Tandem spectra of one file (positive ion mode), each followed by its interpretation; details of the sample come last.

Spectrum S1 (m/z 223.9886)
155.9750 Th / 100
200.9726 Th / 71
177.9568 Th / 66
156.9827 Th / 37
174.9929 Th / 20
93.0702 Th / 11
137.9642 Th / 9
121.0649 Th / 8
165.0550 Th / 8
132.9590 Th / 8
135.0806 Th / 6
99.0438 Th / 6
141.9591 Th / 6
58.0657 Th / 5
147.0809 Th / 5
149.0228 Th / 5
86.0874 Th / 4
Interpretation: Reads as inorganic or metal-containing ion. (p = 0.80). Observed at 522 s.

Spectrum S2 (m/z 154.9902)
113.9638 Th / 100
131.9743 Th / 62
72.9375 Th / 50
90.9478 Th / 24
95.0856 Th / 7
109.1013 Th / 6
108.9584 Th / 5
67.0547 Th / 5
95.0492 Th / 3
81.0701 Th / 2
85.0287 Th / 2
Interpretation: Reads as inorganic or metal-containing ion. (p = 0.80). Observed at 504 s.

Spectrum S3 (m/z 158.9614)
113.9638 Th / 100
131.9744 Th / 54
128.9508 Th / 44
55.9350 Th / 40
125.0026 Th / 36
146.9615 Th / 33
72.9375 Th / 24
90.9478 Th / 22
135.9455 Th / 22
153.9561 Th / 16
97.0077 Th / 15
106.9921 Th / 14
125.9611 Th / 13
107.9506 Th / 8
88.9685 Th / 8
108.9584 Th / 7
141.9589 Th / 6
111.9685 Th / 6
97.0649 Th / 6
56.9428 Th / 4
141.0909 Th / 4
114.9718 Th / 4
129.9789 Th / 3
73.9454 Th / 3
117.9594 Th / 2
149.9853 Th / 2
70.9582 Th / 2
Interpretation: Reads as inorganic or metal-containing ion. (p = 0.80). Observed at 509 s.

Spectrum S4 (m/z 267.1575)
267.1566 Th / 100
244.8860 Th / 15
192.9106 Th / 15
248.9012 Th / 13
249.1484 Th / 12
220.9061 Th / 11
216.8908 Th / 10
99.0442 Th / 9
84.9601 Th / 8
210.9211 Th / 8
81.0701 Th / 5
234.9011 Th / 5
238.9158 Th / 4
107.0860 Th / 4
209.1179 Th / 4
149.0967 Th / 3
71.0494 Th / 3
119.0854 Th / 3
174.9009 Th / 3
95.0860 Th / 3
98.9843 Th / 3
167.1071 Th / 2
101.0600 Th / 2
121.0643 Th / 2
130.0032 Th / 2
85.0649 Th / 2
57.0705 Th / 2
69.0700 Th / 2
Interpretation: Ion formula probably C13H24NaO4+. The call may need more than this one scan. Observed at 503 s.

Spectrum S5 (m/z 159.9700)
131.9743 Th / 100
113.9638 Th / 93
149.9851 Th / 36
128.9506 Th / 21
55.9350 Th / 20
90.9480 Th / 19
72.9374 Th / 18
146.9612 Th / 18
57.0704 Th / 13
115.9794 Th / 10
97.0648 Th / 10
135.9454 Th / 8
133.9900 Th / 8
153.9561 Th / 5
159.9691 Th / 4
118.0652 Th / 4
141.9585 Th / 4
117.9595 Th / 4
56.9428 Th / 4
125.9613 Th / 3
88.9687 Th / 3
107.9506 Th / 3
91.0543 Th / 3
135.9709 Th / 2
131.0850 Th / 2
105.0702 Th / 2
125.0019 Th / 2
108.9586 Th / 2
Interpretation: Reads as inorganic or metal-containing ion. (p = 0.80). Observed at 522 s.

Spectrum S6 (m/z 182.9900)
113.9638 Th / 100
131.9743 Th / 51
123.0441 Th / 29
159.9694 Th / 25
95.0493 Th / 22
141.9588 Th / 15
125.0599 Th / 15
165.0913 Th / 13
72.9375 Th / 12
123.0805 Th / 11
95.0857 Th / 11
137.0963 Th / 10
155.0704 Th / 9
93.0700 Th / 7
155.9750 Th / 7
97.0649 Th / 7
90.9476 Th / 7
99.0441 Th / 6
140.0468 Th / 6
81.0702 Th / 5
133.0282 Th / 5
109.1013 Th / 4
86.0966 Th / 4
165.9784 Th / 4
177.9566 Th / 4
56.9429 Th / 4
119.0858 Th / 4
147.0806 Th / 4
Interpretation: Reads as inorganic or metal-containing ion. This scan alone may not settle the call. (p = 0.78). Observed at 515 s.

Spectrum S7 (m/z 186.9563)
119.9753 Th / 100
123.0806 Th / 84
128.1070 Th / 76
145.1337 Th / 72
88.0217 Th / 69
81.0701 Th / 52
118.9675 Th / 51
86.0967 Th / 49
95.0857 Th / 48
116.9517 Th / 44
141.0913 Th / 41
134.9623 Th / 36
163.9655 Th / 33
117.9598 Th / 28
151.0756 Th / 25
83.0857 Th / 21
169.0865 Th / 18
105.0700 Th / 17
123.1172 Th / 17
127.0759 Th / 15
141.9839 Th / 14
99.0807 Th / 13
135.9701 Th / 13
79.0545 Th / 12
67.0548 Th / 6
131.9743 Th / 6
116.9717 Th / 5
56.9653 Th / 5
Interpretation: Reads as inorganic or metal-containing ion. This scan alone may not settle the call. (p = 0.78). Observed at 511 s.

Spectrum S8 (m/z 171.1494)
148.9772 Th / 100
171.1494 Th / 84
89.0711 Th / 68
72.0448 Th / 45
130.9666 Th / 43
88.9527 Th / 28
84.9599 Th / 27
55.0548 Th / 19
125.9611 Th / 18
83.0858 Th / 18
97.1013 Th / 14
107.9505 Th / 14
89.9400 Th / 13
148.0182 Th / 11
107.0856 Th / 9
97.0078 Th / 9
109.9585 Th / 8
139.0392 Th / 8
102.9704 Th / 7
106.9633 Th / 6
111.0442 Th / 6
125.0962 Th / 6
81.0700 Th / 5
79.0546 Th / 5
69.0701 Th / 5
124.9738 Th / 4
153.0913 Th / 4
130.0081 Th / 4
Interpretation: Ion formula probably C9H19N2O+. Much of the strong signal is not assigned to this ion. Observed at 508 s.

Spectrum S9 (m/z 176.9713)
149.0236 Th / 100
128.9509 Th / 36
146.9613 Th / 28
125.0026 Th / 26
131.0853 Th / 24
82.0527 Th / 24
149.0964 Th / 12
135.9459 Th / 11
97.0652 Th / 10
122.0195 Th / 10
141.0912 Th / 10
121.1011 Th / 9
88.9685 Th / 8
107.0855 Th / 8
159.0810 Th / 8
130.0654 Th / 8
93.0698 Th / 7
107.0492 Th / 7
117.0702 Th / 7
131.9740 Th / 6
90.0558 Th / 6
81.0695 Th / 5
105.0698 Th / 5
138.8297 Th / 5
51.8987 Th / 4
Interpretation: Reads as inorganic or metal-containing ion. This scan alone may not settle the call. (p = 0.70). Observed at 510 s.

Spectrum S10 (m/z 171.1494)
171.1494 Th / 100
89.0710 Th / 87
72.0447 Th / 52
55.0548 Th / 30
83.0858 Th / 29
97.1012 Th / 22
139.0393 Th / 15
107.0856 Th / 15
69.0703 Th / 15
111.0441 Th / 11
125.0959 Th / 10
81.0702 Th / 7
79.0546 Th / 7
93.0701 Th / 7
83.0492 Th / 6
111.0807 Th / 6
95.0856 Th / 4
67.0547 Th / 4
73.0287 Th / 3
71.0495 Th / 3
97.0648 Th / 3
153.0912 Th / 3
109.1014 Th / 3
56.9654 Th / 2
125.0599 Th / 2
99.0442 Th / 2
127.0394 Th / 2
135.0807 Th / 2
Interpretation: Likely formula C9H18N2O ([M+H]+, ion C9H19N2O+). This scan alone may not settle the call. (p = 0.90). Observed at 518 s.
Chance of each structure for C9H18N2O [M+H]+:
3-Cyclohexyl-1,1-dimethylurea, CN(C)C(=O)NC1CCCCC1, p=0.19
none of these, p=0.81
Assigned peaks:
171.1494: C9H19N2O+ precursor
111.0807: C7H11O+ loss of C2H8N2
107.0856: C8H11+ loss of CH8N2O
97.1012: C7H13+ loss of C2H6N2O
95.0856: C7H11+ loss of C2H8N2O
93.0701: C7H9+ loss of C2H10N2O
89.0710: C3H9N2O+ loss of C6H10
83.0858: C6H11+ loss of C3H8N2O
83.0492: C5H7O+ loss of C4H12N2
81.0702: C6H9+ loss of C3H10N2O
79.0546: C6H7+ loss of C3H12N2O
72.0447: C3H6NO+ loss of C6H13N
69.0703: C5H9+
67.0547: C5H7+
55.0548: C4H7+

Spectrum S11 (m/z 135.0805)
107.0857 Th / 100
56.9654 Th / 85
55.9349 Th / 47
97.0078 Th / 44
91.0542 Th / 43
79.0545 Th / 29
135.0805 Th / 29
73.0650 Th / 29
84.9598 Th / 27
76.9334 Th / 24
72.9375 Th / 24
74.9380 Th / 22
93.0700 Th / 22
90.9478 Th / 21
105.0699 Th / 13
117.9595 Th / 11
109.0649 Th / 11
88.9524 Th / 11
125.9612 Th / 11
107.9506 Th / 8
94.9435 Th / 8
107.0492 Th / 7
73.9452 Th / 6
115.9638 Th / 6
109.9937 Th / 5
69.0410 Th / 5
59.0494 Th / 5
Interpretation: Composition C9H11O+; not identified further. Possibly formed in the source. Observed at 505 s.

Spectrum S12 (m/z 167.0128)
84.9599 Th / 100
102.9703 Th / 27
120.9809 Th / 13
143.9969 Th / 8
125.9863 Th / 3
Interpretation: Reads as inorganic or metal-containing ion. (p = 0.80). Observed at 506 s.

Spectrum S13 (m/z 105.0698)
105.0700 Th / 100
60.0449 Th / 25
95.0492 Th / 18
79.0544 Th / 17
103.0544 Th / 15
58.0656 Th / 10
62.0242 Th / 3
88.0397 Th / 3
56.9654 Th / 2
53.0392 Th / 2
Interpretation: Ion formula probably C8H9+. Observed at 521 s.

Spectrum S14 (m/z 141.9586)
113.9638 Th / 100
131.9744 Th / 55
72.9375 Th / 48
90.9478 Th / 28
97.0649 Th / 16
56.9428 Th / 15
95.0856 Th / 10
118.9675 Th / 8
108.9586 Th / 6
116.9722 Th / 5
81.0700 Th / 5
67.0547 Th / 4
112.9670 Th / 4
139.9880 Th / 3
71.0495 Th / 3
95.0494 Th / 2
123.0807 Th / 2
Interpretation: Reads as inorganic or metal-containing ion. (p = 0.80). Observed at 513 s.

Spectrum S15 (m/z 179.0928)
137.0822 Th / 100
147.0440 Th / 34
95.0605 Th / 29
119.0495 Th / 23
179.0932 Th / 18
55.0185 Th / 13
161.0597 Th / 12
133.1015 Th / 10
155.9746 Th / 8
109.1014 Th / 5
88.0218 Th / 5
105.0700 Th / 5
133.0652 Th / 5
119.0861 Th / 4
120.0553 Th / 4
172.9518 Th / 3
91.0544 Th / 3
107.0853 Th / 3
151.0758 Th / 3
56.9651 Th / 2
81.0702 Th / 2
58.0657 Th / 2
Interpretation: Likely formula C8H10N4O ([M+H]+, ion C8H11N4O+). This scan alone may not settle the call. (p = 0.85). Observed at 520 s.
Assigned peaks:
179.0932: C8H11N4O+ precursor
137.0822: C6H9N4+ loss of C2H2O
95.0605: C5H7N2+ loss of C3H4N2O
55.0185: C3H3O+

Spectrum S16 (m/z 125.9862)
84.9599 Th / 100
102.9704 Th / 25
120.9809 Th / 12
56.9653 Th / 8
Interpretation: Reads as calcium adduct ion (CaC3H4NO2+). (p = 0.65). Observed at 508 s.

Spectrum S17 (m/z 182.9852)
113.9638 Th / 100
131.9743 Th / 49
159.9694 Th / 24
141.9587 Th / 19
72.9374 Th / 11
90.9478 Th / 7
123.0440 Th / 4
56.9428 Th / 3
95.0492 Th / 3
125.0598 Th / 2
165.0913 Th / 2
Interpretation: Reads as inorganic or metal-containing ion. (p = 0.80). Observed at 504 s.

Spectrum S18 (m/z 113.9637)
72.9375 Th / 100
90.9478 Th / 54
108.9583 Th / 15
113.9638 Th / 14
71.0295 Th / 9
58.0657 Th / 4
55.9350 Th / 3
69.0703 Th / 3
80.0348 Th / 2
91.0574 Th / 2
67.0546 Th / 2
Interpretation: Reads as iron adduct ion (FeC2H4NO+). (p = 0.97). Observed at 505 s.

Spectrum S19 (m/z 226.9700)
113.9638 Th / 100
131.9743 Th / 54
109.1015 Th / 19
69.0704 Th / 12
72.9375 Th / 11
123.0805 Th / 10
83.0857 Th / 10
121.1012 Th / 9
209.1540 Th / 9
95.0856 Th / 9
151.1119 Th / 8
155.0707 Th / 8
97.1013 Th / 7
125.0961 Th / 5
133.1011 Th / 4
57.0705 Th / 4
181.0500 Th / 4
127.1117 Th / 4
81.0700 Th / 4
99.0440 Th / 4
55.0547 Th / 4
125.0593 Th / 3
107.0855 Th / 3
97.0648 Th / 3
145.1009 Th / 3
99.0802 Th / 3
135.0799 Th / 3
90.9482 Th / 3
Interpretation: Reads as iron adduct ion (FeC7H9NO2S+). (p = 0.55). Observed at 518 s.

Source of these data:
Source: Homo sapiens
MS platform: Q Exactive
This injection: method: C18 positive ESI, Q Exactive; clinical group: healthy; material: vagina; extract: ethanol-water (9:1)
Study: Amerindians UrbanizationGradient
